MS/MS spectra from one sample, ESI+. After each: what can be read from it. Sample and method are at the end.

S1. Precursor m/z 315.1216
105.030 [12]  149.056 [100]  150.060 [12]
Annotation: Best ion formula, uncertain: C18H19O5+. A better scan would help confirm this. Much of the strong signal is not assigned to this ion. RT 0.2 min.

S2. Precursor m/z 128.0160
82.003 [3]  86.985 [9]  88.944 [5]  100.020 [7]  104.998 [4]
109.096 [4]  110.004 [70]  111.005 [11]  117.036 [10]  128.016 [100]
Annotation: Precursor loses H2O to 110.004, CO to 100.020. Fragments: 110.004 C5H4NS+, 100.020 C4H6NS+. Tentatively Pyrithione, On1ccccc1=S (C5H5NOS, [M+H]+). Class: Pyridines and derivatives. RT 0.2 min.
Structure candidates for C5H5NOS [M+H]+, most likely first: Pyrithione, On1ccccc1=S (63%); none of these (37%)

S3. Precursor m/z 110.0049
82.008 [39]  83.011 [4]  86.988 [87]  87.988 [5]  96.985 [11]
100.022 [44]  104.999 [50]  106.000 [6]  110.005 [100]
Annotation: Composition C5H4NS+; not identified further. This ion alone may not settle the call. Much of the strong signal is not assigned to this ion. RT 0.2 min.

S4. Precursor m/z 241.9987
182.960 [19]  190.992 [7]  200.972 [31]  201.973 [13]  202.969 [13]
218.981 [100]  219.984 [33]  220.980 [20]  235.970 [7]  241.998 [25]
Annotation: Likely inorganic or metal-containing ion. RT 0.2 min.

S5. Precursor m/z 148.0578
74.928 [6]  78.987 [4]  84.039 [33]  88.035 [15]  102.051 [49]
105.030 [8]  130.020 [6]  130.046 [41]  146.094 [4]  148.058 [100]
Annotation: Precursor loses C2H4O2 to 88.035. Best ion formula, uncertain: C3H11NNaO4+. This ion alone may not settle the call. RT 0.3 min.

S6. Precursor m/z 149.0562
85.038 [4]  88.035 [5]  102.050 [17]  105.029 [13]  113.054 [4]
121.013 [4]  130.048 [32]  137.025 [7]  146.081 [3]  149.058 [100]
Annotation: Best ion formula, uncertain: C7H10NaO2+. A better scan would help confirm this. RT 0.3 min.

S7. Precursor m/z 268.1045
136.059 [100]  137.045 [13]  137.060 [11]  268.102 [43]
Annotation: Likely Adenosine, Nc1ncnc2c1ncn2C1OC(CO)C(O)C1O (C10H13N5O4, [M+H]+). RT 0.4 min.
Structure candidates for C10H13N5O4 [M+H]+, most likely first: Adenosine, Nc1ncnc2c1ncn2C1OC(CO)C(O)C1O (78%); none of these (22%)

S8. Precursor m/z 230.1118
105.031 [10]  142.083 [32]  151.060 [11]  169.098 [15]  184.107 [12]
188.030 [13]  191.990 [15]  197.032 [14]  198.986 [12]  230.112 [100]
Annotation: Precursor loses CH2O2 to 184.107. Formula: undetermined. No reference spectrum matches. RT 0.5 min.

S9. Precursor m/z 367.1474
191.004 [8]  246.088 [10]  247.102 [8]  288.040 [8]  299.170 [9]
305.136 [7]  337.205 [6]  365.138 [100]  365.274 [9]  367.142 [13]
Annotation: Composition C17H23N2O7+; not identified further. A better scan would help confirm this. RT 0.6 min.

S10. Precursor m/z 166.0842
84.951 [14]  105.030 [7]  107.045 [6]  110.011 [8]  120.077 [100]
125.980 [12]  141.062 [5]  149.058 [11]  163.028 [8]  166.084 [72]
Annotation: Precursor loses NH3 to 149.058, CH2O2 to 120.077. Best ion formula, uncertain: C9H12NO2+. A better scan would help confirm this. RT 0.6 min.

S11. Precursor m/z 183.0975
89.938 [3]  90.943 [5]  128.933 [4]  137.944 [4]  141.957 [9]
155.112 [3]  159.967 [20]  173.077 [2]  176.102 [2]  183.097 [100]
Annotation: Likely inorganic or metal-containing ion. A better scan would help confirm this. RT 1.4 min.

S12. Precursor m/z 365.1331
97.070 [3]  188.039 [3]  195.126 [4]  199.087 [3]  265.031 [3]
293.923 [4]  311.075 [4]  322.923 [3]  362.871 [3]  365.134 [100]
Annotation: Best ion formula, uncertain: C20H22NaO5+. This ion alone may not settle the call. RT 1.8 min.

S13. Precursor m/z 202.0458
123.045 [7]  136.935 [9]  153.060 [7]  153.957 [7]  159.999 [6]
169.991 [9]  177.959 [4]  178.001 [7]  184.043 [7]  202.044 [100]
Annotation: Precursor loses C3H6 to 159.999. Best ion formula, uncertain: C9H9NNaO3+. This ion alone may not settle the call. RT 2.0 min.

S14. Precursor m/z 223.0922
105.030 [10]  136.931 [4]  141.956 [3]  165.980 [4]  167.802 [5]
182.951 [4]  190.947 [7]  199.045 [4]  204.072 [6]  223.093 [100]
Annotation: Best ion formula, uncertain: C10H16NaO4+. A better scan would help confirm this. RT 2.1 min.

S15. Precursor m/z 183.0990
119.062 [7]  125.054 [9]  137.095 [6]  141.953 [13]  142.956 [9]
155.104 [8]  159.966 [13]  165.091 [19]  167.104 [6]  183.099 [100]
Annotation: Precursor loses CO to 155.104. Best ion formula, uncertain: C8H16NaO3+. This ion alone may not settle the call. RT 2.1 min.

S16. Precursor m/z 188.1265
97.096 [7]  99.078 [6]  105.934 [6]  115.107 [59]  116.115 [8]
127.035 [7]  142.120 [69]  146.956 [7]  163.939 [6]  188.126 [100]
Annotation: Precursor loses CH2O2 to 142.120. Composition C9H18NO3+; not identified further. A better scan would help confirm this. RT 2.1 min.

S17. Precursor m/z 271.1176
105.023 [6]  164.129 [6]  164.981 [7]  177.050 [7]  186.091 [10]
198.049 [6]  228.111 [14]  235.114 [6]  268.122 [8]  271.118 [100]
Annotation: Precursor loses HNCO to 228.111. Best ion formula, uncertain: C14H15N4O2+. A better scan would help confirm this. RT 2.1 min.

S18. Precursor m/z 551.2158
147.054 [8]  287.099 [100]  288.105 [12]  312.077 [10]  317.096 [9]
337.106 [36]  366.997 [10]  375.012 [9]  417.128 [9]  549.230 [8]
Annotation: Likely Phenylacetylglutamine, NC(=O)CCC(NC(=O)Cc1ccccc1)C(=O)O (C13H16N2O4, [2M+Na]+). Class: Carboxylic acids and derivatives. This ion alone may not settle the call. RT 2.2 min.

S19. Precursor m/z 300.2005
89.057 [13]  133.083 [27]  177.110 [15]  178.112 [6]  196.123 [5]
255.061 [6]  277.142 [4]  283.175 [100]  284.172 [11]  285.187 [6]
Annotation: Precursor loses NH3 to 283.175. Best ion formula, uncertain: C12H30NO7+. This ion alone may not settle the call. RT 2.2 min.

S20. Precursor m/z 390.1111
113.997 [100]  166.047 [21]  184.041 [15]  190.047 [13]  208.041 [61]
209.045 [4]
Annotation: Fragments: 208.041 C10H10NO2S+, 184.041 C8H10NO2S+. Composition C18H20N3O5S+; not identified further. RT 2.2 min.

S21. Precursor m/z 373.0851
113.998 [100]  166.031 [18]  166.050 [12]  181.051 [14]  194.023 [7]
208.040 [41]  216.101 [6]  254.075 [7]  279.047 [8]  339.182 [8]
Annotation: Best ion formula, uncertain: C18H17N2O5S+. This ion alone may not settle the call. RT 2.2 min.

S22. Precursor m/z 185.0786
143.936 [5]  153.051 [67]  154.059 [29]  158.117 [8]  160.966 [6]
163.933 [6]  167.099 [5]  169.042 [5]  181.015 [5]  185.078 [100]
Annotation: Precursor loses CH4O to 153.051. Composition C9H13O4+; not identified further. A better scan would help confirm this. RT 2.3 min.

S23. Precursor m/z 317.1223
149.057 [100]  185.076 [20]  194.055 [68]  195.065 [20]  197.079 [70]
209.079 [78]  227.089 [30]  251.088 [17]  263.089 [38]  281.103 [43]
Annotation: Precursor loses 3 H2O to 263.089. Composition C14H21O8+; not identified further. Possibly formed in the source. RT 2.3 min.

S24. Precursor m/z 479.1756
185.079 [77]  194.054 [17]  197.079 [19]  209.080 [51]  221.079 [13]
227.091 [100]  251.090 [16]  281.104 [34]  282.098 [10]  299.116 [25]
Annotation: [M+H]+ of C20H30O13; probably Kelampayoside A, COc1cc(OC2OC(COC3OCC(O)(CO)C3O)C(O)C(O)C2O)cc(OC)c1OC or a near isomer. Class: Organooxygen compounds. RT 2.3 min.
Structure candidates for C20H30O13 [M+H]+, most likely first: Kelampayoside A, COc1cc(OC2OC(COC3OCC(O)(CO)C3O)C(O)C(O)C2O)cc(OC)c1OC (24%); COc1cc(OC2OC(COC3OCC(O)C(O)C3O)C(O)C(O)C2O)cc(OC)c1OC (3%); none of these (73%)

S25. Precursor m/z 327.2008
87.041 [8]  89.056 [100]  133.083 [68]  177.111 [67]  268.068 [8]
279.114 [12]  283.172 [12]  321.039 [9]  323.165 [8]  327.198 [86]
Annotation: Best ion formula, uncertain: C14H31O8+. Much of the strong signal is not assigned to this ion. RT 2.3 min.

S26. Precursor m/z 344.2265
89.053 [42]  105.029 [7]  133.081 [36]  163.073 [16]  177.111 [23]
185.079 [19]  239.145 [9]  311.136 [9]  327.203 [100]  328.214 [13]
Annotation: C14H30O8, seen as [M+NH4]+; assigned to heptaethylene glycol, OCCOCCOCCOCCOCCOCCOCCO. A better scan would help confirm this. RT 2.3 min.
Structure candidates for C14H30O8 [M+NH4]+, most likely first: heptaethylene glycol, OCCOCCOCCOCCOCCOCCOCCO (90%); none of these (10%)

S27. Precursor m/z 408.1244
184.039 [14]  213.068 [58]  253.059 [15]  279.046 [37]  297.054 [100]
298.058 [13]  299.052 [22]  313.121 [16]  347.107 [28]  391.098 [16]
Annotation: Precursor loses NH3 to 391.098. Best ion formula, uncertain: C18H22N3O6S+. This ion alone may not settle the call. RT 2.4 min.

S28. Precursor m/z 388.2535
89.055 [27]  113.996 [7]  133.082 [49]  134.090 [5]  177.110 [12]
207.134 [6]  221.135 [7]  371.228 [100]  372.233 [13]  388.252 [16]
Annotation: Precursor loses NH3 to 371.228. Best ion formula, uncertain: C16H38NO9+. This ion alone may not settle the call. RT 2.4 min.

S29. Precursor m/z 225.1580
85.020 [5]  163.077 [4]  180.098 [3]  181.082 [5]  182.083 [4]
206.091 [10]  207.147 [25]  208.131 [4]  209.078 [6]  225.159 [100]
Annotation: Precursor loses NH3 to 208.131, H2O to 207.147. Formula: undetermined. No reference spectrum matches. RT 2.4 min.

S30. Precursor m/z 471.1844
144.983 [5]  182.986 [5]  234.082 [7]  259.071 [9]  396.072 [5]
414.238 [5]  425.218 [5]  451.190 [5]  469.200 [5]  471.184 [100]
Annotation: Best ion formula, uncertain: C20H32NaO11+. The call may need more than this one scan. RT 2.4 min.

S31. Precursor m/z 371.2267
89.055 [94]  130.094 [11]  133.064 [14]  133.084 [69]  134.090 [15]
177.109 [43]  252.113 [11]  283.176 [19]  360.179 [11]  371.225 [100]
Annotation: Best ion formula, uncertain: C16H35O9+. RT 2.4 min.

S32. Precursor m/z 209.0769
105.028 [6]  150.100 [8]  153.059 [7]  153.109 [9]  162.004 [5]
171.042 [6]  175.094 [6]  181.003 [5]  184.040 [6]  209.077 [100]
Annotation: Best ion formula, uncertain: C9H14NaO4+. A better scan would help confirm this. RT 2.4 min.

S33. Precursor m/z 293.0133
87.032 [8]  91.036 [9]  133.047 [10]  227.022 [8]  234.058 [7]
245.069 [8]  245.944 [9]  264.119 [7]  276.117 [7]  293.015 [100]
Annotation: Composition C9H10N4NaO2S2+; not identified further. This ion alone may not settle the call. RT 2.4 min.

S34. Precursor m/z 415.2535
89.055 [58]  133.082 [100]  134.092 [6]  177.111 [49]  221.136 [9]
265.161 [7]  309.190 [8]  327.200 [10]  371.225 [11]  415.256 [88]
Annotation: Composition C18H39O10+; not identified further. A better scan would help confirm this. Much of the strong signal is not assigned to this ion. RT 2.5 min.

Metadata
Organism: Homo sapiens
Mass spectrometer: maXis
Sample: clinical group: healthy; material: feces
Dataset: DrugMetabolism
